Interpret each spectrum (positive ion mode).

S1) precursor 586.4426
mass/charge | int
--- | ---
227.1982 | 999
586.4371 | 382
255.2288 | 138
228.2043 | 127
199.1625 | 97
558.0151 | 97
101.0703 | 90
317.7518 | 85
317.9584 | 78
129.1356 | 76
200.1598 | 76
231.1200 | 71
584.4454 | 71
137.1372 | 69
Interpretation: Small ions: 101.0703 C4H9N2O+. It comes off at 512 s.

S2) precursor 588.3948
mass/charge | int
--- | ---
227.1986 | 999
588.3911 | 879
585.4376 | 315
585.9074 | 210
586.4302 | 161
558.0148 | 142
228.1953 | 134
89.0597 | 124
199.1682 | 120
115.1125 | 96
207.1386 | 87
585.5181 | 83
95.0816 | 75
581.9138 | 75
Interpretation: Tentative composition C27H58NO12+. This spectrum alone may not be enough to confirm it. It comes off at 513 s.
Peak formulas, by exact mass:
- 89.0597 = C4H9O2+
- 115.1125 = C7H15O+
- 199.1682 = C12H23O2+
- 207.1386 = C13H19O2+
- 227.1986 = C14H27O2+
- 228.1953 = C13H26NO2+
- 588.3911 = C27H58NO12+ precursor

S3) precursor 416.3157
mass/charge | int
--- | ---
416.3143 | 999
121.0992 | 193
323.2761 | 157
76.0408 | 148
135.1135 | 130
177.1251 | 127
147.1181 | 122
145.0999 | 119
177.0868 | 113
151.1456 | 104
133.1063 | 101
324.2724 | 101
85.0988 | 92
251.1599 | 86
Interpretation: Tentative composition C26H42NO3+. A better scan would help confirm this. It comes off at 517 s.

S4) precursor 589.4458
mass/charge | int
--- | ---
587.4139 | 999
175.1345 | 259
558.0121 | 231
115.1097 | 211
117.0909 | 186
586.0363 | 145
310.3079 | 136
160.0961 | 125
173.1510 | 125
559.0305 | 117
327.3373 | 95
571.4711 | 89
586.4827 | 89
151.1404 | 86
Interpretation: Tentative composition C36H61O6+. A better scan would help confirm this. Some main peaks are unassigned, so the spectrum may be mixed. It comes off at 517 s.

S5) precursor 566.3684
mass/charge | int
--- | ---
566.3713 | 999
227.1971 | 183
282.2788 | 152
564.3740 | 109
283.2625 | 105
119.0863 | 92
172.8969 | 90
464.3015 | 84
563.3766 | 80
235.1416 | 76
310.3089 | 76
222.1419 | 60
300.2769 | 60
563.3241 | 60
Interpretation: Small ions: 119.0863 C9H11+. It comes off at 518 s.

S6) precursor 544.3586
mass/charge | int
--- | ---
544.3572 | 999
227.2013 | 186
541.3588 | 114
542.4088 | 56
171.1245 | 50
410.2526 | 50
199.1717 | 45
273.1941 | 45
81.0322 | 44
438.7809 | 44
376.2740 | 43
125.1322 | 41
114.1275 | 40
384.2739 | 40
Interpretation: Small ions: 125.1322 C9H17+, 114.1275 C7H16N+. It comes off at 519 s.

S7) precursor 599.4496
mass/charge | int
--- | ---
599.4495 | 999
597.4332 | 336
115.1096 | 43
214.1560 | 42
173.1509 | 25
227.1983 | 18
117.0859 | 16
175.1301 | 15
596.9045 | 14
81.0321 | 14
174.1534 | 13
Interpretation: Tentative composition C32H64NaO8+. A better scan would help confirm this. It comes off at 520 s.

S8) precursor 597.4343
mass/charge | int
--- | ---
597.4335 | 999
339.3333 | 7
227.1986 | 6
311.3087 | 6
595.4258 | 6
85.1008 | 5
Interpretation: Tentative composition C32H62NaO8+. Another ion of the same compound would help confirm this. It comes off at 520 s.

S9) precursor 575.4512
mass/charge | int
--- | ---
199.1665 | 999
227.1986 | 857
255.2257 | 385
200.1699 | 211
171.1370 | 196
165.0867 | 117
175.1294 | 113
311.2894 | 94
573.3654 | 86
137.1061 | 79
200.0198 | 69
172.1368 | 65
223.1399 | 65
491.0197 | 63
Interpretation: Tentative composition C32H63O8+. A better scan would help confirm this. Some main peaks are unassigned, so the spectrum may be mixed. It comes off at 522 s.

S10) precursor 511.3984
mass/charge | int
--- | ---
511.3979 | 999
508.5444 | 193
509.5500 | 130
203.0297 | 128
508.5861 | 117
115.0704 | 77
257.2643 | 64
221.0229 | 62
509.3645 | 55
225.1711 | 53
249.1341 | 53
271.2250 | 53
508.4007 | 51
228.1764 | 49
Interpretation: Tentative composition C28H56NaO6+. A better scan would help confirm this. It comes off at 522 s.

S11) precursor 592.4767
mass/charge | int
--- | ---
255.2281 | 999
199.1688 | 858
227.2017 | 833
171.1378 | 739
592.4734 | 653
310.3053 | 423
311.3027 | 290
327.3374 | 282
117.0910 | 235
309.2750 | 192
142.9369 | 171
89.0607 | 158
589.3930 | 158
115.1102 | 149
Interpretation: Tentative composition C32H66NO8+. A better scan would help confirm this. It comes off at 522 s.

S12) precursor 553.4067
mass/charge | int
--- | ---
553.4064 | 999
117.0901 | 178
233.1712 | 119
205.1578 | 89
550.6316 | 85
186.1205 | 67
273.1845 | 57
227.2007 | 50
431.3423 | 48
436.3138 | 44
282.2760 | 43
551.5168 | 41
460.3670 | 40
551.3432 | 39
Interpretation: Tentative composition C30H58NaO7+. Another ion of the same compound would help confirm this. It comes off at 527 s.

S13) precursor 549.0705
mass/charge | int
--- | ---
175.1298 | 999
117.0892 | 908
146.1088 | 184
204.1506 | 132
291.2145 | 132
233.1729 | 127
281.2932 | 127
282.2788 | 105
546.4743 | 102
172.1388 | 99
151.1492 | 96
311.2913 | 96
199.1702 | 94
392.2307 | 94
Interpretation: No annotation. It comes off at 527 s.

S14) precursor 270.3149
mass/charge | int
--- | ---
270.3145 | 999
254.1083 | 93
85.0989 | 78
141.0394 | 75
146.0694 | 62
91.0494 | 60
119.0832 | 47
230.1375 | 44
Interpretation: Tentative composition C18H40N+. It comes off at 529 s.

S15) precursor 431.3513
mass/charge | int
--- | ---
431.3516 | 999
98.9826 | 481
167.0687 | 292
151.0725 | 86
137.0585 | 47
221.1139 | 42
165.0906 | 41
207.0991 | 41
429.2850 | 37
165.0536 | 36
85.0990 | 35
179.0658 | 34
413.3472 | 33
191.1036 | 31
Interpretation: Tentative composition C28H47O3+. A better scan would help confirm this. It comes off at 534 s.

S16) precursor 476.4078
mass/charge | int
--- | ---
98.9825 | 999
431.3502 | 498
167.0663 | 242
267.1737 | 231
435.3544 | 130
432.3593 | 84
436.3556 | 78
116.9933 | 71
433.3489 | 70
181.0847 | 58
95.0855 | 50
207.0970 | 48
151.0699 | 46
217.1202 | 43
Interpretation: Mass differences fit C2H7N to 431.3502. Small ions: 95.0855 C7H11+. It comes off at 536 s.

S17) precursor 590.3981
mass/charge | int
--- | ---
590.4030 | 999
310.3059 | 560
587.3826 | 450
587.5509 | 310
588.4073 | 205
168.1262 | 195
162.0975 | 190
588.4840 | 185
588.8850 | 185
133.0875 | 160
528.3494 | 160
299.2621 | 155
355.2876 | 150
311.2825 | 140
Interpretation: Tentative composition C32H57NNaO7+. Another ion of the same compound would help confirm this. It comes off at 537 s.

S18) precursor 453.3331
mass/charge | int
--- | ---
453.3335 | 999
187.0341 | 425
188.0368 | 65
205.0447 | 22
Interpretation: Tentative composition C30H45O3+. A better scan would help confirm this. It comes off at 538 s.

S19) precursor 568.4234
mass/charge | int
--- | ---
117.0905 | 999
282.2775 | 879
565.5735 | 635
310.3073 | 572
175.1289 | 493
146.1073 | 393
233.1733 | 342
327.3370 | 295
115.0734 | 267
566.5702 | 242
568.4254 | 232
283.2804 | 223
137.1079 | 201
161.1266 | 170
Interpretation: Tentative composition C32H58NO7+. A better scan would help confirm this. Some main peaks are unassigned, so the spectrum may be mixed. It comes off at 539 s.

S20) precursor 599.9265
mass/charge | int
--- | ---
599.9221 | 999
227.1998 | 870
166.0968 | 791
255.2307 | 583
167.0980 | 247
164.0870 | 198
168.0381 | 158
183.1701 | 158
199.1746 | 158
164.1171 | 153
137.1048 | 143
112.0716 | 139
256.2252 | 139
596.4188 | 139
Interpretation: Small ions: 166.0968 C8H12N3O+, 164.1171 C9H14N3+. It comes off at 540 s.

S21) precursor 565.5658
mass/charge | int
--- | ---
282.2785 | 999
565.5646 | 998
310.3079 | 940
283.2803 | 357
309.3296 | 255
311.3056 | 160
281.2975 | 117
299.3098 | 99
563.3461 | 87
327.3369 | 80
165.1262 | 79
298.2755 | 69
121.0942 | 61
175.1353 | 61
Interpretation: Tentative composition C36H73N2O2+. It comes off at 542 s.
Peak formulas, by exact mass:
- 165.1262 = C11H17O+
- 282.2785 = C18H36NO+
- 310.3079 = C20H40NO+
- 311.3056 = C19H39N2O+
- 327.3369 = C20H43N2O+
- 565.5646 = C36H73N2O2+ precursor
Ranked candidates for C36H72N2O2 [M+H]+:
- N-[2-(hexadecanoylamino)ethyl]octadecanamide, CCCCCCCCCCCCCCCCCC(=O)NCCNC(=O)CCCCCCCCCCCCCCC: 0.29
- N-[4-(hexadecanoylamino)butyl]hexadecanamide, CCCCCCCCCCCCCCCC(=O)NCCCCNC(=O)CCCCCCCCCCCCCCC: 0.07
- not listed: 0.64

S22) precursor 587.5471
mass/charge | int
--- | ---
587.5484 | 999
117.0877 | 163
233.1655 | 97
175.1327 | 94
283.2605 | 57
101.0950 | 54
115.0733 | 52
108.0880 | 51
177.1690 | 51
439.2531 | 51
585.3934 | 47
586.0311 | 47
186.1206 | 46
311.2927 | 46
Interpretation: Tentative composition C36H72N2NaO2+. Another ion of the same compound would help confirm this. It comes off at 545 s.

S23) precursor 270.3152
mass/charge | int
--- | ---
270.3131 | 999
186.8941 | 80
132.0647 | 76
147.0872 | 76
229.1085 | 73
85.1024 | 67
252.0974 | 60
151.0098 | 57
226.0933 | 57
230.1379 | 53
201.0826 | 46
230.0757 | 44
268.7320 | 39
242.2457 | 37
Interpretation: Tentative composition C18H40N+. It comes off at 549 s.

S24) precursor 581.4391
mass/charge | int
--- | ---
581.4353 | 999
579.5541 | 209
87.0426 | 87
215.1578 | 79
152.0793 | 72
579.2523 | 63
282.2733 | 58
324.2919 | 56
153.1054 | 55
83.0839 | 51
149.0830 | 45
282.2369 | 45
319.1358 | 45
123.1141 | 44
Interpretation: Tentative composition C32H62NaO7+. A better scan would help confirm this. It comes off at 551 s.

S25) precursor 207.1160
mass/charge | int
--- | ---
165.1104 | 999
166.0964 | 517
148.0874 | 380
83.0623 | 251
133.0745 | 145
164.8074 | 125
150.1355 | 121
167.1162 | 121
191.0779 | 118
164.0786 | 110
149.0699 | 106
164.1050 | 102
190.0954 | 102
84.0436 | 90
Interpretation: Unassigned. It comes off at 558 s.

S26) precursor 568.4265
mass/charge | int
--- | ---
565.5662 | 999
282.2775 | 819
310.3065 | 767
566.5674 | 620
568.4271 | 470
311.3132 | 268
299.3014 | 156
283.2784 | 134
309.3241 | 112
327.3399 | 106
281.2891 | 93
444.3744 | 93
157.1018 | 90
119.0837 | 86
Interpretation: Small ions: 157.1018 C12H13+. It comes off at 559 s.

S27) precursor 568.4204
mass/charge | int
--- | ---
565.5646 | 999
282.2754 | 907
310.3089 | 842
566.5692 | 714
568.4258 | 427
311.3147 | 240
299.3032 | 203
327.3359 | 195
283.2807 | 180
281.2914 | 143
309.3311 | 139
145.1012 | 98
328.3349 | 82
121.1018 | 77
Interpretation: Small ions: 145.1012 C11H13+, 121.1018 C9H13+. It comes off at 560 s.

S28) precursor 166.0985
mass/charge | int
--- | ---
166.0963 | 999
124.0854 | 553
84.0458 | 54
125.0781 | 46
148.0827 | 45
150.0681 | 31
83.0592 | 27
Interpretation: Tentative composition C8H12N3O+. A better scan would help confirm this. It comes off at 563 s.

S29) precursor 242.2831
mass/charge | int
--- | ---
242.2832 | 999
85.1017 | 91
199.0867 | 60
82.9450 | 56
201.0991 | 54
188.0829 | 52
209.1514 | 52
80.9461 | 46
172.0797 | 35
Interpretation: Tentative composition C16H36N+. It comes off at 564 s.

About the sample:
Source: Homo sapiens
MS platform: maXis
Study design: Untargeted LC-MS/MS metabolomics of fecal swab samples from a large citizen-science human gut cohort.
Sample metadata: material: feces; extract: 90% ethanol, resuspended in 50% methanol; clinical group: unhealthy (not otherwise specified)
Title: AmericanGut3K dataset
